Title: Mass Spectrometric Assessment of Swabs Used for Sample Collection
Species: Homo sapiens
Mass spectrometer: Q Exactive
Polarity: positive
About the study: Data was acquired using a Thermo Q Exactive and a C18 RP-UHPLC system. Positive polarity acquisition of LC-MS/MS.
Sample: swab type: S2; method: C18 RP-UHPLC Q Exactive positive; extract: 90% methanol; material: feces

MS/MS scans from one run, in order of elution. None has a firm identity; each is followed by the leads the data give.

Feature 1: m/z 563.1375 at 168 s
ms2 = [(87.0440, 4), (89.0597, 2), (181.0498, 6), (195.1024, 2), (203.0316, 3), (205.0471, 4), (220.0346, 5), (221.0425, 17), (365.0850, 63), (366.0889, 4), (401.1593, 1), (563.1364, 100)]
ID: [M+Na]+ of C24H28O14; a weak lead is COc1cc(C(=O)OCC2OC(Oc3c(OC)cc(C(=O)O)cc3OC)C(O)C(O)C2O)cc(OC)c1O or something close to it. Confidence 0.62.
Possible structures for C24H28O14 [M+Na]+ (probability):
COc1cc(C(=O)OCC2OC(Oc3c(OC)cc(C(=O)O)cc3OC)C(O)C(O)C2O)cc(OC)c1O 0.62
COc1cc(C(=O)OCC2OC(OC(=O)c3cc(OC)c(O)c(OC)c3)C(O)C(O)C2O)cc(OC)c1O 0.12
something else 0.26
Assigned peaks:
87.0440 C4H7O2+
181.0498 C9H9O4+
203.0316 C9H8NaO4+
205.0471 C9H10NaO4+
221.0425 C9H10NaO5+
365.0850 C15H18NaO9+
563.1364 C24H28NaO14+ (precursor)

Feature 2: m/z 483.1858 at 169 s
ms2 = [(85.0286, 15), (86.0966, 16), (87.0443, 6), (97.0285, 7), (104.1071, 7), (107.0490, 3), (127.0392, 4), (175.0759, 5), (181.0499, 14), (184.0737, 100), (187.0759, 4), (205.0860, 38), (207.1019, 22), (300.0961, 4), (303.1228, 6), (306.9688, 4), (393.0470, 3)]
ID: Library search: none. Formula: undetermined. Fragments with one fitting formula: 104.1071 C5H14NO+, 97.0285 C5H5O2+, 87.0443 C4H7O2+, 86.0966 C5H12N+, 85.0286 C4H5O2+.

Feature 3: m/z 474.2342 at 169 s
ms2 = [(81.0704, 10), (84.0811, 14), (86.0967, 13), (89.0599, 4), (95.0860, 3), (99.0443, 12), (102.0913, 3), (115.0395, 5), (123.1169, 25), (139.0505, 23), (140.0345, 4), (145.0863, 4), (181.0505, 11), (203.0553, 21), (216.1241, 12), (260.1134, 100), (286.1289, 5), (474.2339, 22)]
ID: Best ion formula, uncertain: C22H36NO10+. Confidence 0.70.
Assigned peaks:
81.0704 C6H9+
84.0811 C5H10N+
86.0967 C5H12N+
99.0443 C5H7O2+
115.0395 C5H7O3+
123.1169 C9H15+
140.0345 C6H6NO3+
145.0863 C7H13O3+
181.0505 C9H9O4+
203.0553 C8H11O6+
216.1241 C10H18NO4+
260.1134 C11H18NO6+
286.1289 C13H20NO6+
474.2339 C22H36NO10+ (precursor)

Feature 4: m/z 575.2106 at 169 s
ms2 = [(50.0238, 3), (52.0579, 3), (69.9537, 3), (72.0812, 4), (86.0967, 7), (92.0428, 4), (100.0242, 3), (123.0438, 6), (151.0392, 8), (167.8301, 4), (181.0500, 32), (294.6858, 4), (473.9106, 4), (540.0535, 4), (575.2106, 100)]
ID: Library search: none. Formula: undetermined. Fragments with one fitting formula: 86.0967 C5H12N+, 72.0812 C4H10N+.

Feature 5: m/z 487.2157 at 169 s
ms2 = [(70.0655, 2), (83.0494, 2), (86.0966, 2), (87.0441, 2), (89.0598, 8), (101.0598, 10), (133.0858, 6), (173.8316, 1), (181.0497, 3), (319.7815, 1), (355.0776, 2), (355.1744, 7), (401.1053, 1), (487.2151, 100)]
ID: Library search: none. Formula: undetermined. Precursor loses C5H8O4 to 355.1744. Fragments with one fitting formula: 101.0598 C5H9O2+, 89.0598 C4H9O2+, 87.0441 C4H7O2+, 86.0966 C5H12N+, 83.0494 C5H7O+, 70.0655 C4H8N+.

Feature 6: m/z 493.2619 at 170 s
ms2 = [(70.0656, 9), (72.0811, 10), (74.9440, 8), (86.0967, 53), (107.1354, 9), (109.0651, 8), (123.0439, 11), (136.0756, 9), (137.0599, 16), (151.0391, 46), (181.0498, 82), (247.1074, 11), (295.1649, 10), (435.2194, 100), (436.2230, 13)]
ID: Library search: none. Formula: undetermined. Fragments with one fitting formula: 136.0756 C8H10NO+, 109.0651 C7H9O+, 86.0967 C5H12N+, 72.0811 C4H10N+, 70.0656 C4H8N+.

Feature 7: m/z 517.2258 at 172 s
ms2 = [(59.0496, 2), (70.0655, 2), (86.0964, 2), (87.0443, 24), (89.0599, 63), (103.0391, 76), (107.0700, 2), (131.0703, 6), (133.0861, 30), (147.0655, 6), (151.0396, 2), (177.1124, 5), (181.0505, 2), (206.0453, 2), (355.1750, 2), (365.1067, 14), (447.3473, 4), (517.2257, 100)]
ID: C22H38NaO12+; most likely C22H38O12 as [M+Na]+. No structure assigned. This scan alone may not settle the call. Confidence 0.88.
Assigned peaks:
87.0443 C4H7O2+
89.0599 C4H9O2+
103.0391 C4H7O3+
131.0703 C6H11O3+
133.0861 C6H13O3+
147.0655 C6H11O4+
177.1124 C8H17O4+
365.1067 C12H22NaO11+
517.2257 C22H38NaO12+ (precursor)

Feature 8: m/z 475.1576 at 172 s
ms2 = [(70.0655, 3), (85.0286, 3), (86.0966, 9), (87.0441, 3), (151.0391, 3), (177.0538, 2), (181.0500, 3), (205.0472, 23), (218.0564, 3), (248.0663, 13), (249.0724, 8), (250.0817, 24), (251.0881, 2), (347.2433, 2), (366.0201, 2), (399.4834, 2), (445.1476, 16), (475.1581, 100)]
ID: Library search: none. Formula: undetermined. Precursor loses CH2O to 445.1476. Fragments with one fitting formula: 87.0441 C4H7O2+, 86.0966 C5H12N+, 85.0286 C4H5O2+, 70.0655 C4H8N+.

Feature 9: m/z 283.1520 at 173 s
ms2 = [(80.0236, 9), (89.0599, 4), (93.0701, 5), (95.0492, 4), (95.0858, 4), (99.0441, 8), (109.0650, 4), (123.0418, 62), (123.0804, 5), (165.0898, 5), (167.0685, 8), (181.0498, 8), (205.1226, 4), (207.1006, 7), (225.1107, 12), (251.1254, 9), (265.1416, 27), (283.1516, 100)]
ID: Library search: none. Tentative formulas, best first: C13H24NaO5+ (score 0.13, explains 83%). Precursor loses H2O to 265.1416, CH4O to 251.1254. Fragments with one fitting formula: 99.0441 C5H7O2+, 95.0858 C7H11+, 93.0701 C7H9+, 89.0599 C4H9O2+.

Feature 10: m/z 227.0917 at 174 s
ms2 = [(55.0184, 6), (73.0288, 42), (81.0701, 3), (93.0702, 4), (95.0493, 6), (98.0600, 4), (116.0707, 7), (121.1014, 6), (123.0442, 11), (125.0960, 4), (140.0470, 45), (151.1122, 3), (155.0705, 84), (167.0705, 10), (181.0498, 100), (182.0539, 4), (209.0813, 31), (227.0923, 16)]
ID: [M+H]+ of C11H14O5; a weak lead is COc1cc(C(=O)CCO)cc(OC)c1O or something close to it. Confidence 0.50.
Possible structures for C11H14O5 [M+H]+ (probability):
COc1cc(C(=O)CCO)cc(OC)c1O 0.44
COc1cc(C(=O)CCO)cc(CO)c1O 0.03
something else 0.53
Assigned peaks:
55.0184 C3H3O+
73.0288 C3H5O2+
93.0702 C7H9+
95.0493 C6H7O+
121.1014 C9H13+
123.0442 C7H7O2+
140.0470 C7H8O3+•
155.0705 C8H11O3+ (C3H4O2 lost)
167.0705 C9H11O3+ (C2H4O2 lost)
181.0498 C9H9O4+ (C2H6O lost)
209.0813 C11H13O4+ (H2O lost)
227.0923 C11H15O5+ (precursor)

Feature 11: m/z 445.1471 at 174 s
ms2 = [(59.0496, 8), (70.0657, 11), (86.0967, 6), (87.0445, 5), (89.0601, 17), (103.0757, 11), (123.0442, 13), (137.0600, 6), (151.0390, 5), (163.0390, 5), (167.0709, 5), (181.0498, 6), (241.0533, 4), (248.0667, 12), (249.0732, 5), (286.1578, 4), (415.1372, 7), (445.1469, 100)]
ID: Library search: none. Formula: undetermined. Precursor loses CH2O to 415.1372. Fragments with one fitting formula: 167.0709 C9H11O3+, 123.0442 C7H7O2+, 103.0757 C5H11O2+, 89.0601 C4H9O2+, 87.0445 C4H7O2+, 86.0967 C5H12N+, 70.0657 C4H8N+, 59.0496 C3H7O+.

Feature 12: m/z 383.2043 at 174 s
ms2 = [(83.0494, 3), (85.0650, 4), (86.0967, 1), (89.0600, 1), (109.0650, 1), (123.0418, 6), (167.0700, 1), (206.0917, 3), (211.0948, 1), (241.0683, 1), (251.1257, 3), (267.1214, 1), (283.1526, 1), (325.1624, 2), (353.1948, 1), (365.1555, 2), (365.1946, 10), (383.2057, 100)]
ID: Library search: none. Formula: undetermined. Precursor loses H2O to 365.1946, CH2O to 353.1948. Fragments with one fitting formula: 109.0650 C7H9O+, 89.0600 C4H9O2+, 86.0967 C5H12N+, 85.0650 C5H9O+, 83.0494 C5H7O+.

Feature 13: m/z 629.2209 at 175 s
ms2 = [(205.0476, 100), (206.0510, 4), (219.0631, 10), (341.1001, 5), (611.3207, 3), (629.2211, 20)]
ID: C30H38NaO13+; most likely C30H38O13 as [M+Na]+. No structure assigned. Confidence 0.76.
Assigned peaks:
205.0476 C9H10NaO4+
219.0631 C10H12NaO4+
341.1001 C17H18NaO6+
629.2211 C30H38NaO13+ (precursor)

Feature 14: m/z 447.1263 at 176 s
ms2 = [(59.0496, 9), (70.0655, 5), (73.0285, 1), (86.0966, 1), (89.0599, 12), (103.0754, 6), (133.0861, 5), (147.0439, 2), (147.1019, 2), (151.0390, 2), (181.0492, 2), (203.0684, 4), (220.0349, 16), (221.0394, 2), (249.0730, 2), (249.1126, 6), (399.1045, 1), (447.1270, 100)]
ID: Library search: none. Formula: undetermined. Fragments with one fitting formula: 147.1019 C7H15O3+, 133.0861 C6H13O3+, 103.0754 C5H11O2+, 89.0599 C4H9O2+, 86.0966 C5H12N+, 73.0285 C3H5O2+, 70.0655 C4H8N+, 59.0496 C3H7O+.

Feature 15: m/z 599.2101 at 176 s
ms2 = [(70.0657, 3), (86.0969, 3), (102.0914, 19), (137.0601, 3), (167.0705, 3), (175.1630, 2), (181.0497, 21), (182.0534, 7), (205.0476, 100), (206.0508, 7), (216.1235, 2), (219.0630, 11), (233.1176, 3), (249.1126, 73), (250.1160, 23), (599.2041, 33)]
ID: C29H36NaO12+; most likely C29H36O12 as [M+Na]+. No structure assigned. This scan alone may not settle the call. Confidence 0.92.
Assigned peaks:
181.0497 C9H9O4+
205.0476 C9H10NaO4+
219.0630 C10H12NaO4+
249.1126 C14H17O4+
599.2041 C29H36NaO12+ (precursor)
